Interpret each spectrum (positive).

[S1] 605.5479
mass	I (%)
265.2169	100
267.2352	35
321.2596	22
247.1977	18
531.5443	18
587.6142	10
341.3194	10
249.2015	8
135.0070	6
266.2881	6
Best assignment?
The ion is C39H73O4+. A better scan would help confirm this. Elutes at 60.1 min.

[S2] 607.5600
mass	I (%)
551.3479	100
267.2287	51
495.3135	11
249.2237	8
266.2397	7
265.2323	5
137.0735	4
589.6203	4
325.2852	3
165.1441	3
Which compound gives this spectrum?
Ion formula probably C39H75O4+. A better scan would help confirm this. Elutes at 60.1 min.

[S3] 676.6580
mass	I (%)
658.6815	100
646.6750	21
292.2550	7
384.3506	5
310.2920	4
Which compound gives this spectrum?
Reads as inorganic or metal-containing ion. Estimated probability 0.80. Elutes at 60.2 min.

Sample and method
Organism: Homo sapiens
Acquired on: LTQ Orbitrap Velos
Preparation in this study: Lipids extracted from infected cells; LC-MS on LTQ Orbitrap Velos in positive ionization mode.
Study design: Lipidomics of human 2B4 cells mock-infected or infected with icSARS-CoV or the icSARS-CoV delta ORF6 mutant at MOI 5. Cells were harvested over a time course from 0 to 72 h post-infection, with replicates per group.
This injection: material: cells; time: 12 h post-infection; method: lipidomics, positive ionization, LTQ Orbitrap Velos; dose: MOI 5; strain: 2B4; treatment: icSARS-CoV infection
Study: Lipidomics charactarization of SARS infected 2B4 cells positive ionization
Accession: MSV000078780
